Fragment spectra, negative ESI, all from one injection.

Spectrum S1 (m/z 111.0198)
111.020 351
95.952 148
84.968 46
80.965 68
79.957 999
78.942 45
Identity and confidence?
Reads as inorganic or metal-containing ion. This scan alone may not settle the call. Estimated probability 0.78. It comes off at 11.2 min. Energy setting: 35.

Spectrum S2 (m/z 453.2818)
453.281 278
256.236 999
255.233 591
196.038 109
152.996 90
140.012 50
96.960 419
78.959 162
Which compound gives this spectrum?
Ion formula C21H43NO7P-; adduct and structure open. What was isolated is the M+1 isotope of that ion. It comes off at 11.2 min. Energy setting: 35.

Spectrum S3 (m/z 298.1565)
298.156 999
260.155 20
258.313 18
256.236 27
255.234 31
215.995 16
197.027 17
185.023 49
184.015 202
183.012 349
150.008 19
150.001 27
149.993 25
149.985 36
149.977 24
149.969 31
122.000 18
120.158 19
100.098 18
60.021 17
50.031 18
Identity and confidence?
Ion C16H25O3S-, likely [M-H]- of C16H26O3S; structure open. Likely class: Benzene and substituted derivatives. What was isolated is the M+1 isotope of that ion. Estimated probability 0.93. It comes off at 11.2 min. Energy setting: 35.

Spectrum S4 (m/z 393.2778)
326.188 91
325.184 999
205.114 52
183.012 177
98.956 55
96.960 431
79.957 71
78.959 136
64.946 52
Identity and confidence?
Ion formula C20H42O5P-; adduct and structure open. This ion alone may not settle the call. Much of the strong signal is not assigned to this ion. It comes off at 11.2 min. Energy setting: 35.

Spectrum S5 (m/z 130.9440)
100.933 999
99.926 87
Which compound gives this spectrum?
Reads as inorganic or metal-containing ion. Estimated probability 0.80. It comes off at 11.3 min. Energy setting: 35.

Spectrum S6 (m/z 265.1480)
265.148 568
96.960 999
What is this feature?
Likely Dodecyl sulfate, CCCCCCCCCCCCOS(=O)(=O)O or a close isomer (C12H26O4S, [M-H]-). Estimated probability 0.71. It comes off at 11.3 min. Energy setting: 35.
Peak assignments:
265.148: C12H25O4S- precursor
96.960: HO4S-
Possible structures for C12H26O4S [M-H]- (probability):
0.71 Dodecyl sulfate, CCCCCCCCCCCCOS(=O)(=O)O
0.29 not listed

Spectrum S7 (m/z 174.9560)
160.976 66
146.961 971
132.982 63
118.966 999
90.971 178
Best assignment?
Reads as calcium adduct ion (CaC3H3O6-). Estimated probability 0.89. It comes off at 11.2 min. Energy setting: 35.

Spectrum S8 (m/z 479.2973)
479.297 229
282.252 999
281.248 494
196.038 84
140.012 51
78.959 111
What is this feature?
Ion formula C23H45NO7P-; adduct and structure open. What was isolated is the M+1 isotope of that ion. It comes off at 11.2 min. Energy setting: 35.

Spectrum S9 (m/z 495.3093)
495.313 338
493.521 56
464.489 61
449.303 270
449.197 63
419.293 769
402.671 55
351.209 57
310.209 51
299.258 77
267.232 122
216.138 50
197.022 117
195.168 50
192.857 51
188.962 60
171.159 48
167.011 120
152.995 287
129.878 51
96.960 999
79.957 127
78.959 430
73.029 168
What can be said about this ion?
Ion formula probably C24H48O8P-. This scan alone may not settle the call. Estimated probability 0.88. It comes off at 11.2 min. Energy setting: 35.
Peak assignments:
495.313: C24H48O8P- precursor
449.303: C23H46O6P- (CH2O2 lost)
419.293: C22H44O5P- (C2H4O3 lost)
299.258: C18H35O3-
267.232: C17H31O2-
197.022: C5H10O6P-
167.011: C4H8O5P-
152.995: C3H6O5P-
78.959: O3P-
73.029: C3H5O2-

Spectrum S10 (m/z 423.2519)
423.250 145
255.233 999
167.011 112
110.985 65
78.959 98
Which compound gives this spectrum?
[M-H]- of C20H41O7P; a weak lead is CCCCCCCCCCCCCCCC(=O)OCC(O)COP(=O)(O)OC or something close to it. Likely class: Glycerophospholipids. Estimated probability 0.56. It comes off at 11.2 min. Energy setting: 35.
Peak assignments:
423.250: C20H40O7P- precursor
255.233: C16H31O2-
167.011: C4H8O5P-
110.985: CH4O4P-
78.959: O3P-
Possible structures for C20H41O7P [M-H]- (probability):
0.56 CCCCCCCCCCCCCCCC(=O)OCC(O)COP(=O)(O)OC
0.04 CCCCCCCCCCCCCCCC(=O)OC(CO)COP(=O)(O)OC (in silico)
0.04 (2-methoxy-3-phosphonooxypropyl) hexadecanoate, CCCCCCCCCCCCCCCC(=O)OCC(COP(=O)(O)O)OC
0.36 not listed

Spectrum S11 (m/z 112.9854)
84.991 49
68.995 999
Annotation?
Tentatively Trifluoroacetic acid, O=C(O)C(F)(F)F (C2HF3O2, [M-H]-). Estimated probability 0.53. It comes off at 11.2 min. Energy setting: 35.
Peak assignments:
84.991: CF3O- (CO lost)
68.995: CF3- (CO2 lost)
Possible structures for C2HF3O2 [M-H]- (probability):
0.53 Trifluoroacetic acid, O=C(O)C(F)(F)F
0.47 not listed

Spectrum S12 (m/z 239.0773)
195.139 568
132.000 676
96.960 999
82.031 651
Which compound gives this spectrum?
Ion formula probably C8H15O8-. Much of the strong signal is not assigned to this ion. It comes off at 11.2 min. Energy setting: 35.

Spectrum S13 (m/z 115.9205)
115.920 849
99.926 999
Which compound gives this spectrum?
Reads as inorganic or metal-containing ion. This scan alone may not settle the call. Estimated probability 0.78. It comes off at 11.3 min. Energy setting: 35.

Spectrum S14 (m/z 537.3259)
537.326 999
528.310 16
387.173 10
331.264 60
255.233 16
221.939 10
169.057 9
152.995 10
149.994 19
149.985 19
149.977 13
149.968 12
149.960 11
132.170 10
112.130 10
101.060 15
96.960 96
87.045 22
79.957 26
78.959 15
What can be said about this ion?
Ion C30H49O6S-, likely [M-H]- of C30H50O6S; structure open. This scan alone may not settle the call. Estimated probability 0.88. It comes off at 11.2 min. Energy setting: 35.
Peak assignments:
537.326: C30H49O6S- precursor
331.264: C22H35O2-
255.233: C16H31O2-
101.060: C5H9O2-
96.960: HO4S-
87.045: C4H7O2-
Possible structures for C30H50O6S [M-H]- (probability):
0.12 CC(C)=CC(O)CC(C)C1CCC2(C)C3CCC4C(C)(CO)C(OS(=O)(=O)O)CCC45CC35CCC12C
0.88 not listed

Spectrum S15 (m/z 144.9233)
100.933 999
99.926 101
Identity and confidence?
Reads as inorganic or metal-containing ion. Estimated probability 0.80. It comes off at 11.2 min. Energy setting: 35.

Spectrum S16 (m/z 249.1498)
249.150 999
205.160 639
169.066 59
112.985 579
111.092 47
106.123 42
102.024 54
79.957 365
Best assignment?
Ion C15H21O3-, likely [M-H]- of C15H22O3; structure open. It comes off at 11.2 min. Energy setting: 35.

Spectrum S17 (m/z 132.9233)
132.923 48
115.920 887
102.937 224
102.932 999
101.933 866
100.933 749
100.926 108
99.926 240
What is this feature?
Reads as inorganic or metal-containing ion. Estimated probability 0.80. It comes off at 11.2 min. Energy setting: 35.

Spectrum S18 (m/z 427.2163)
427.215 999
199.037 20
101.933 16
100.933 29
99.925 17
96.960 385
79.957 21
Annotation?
Ion C22H35O6S-, likely [M-H]- of C22H36O6S; structure open. This scan alone may not settle the call. Estimated probability 0.79. It comes off at 11.2 min. Energy setting: 35.
Peak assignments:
427.215: C22H35O6S- precursor
96.960: HO4S-
Possible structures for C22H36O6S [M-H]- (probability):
0.09 CC1(C2CCC3C2(C)CCC2C(C)(C)C(OS(=O)(=O)O)CCC23C)CCC(=O)O1
0.03 C=C1CCC2C(C)(COC(C)=O)CCCC2(C)C1CCC(C)=CCOS(=O)(=O)O (in silico)
0.88 not listed

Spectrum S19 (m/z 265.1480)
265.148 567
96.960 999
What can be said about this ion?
Likely Dodecyl sulfate, CCCCCCCCCCCCOS(=O)(=O)O or a close isomer (C12H26O4S, [M-H]-). Estimated probability 0.71. It comes off at 11.2 min. Energy setting: 35.
Peak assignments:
265.148: C12H25O4S- precursor
96.960: HO4S-
Possible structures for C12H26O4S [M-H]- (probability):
0.71 Dodecyl sulfate, CCCCCCCCCCCCOS(=O)(=O)O
0.29 not listed

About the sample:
Sample origin: Homo sapiens
Acquired on: Thermo Fusion Tribrid Orbitrap
Study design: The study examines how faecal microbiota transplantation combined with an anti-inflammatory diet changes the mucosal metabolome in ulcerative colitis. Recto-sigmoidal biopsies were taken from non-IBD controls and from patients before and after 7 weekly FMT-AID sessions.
Treatment: before FMT-AID
Material: colon biopsy
Clinical group: ulcerative colitis
Sample metadata: factor: Pre-FMT; sample source: Biopsy
Data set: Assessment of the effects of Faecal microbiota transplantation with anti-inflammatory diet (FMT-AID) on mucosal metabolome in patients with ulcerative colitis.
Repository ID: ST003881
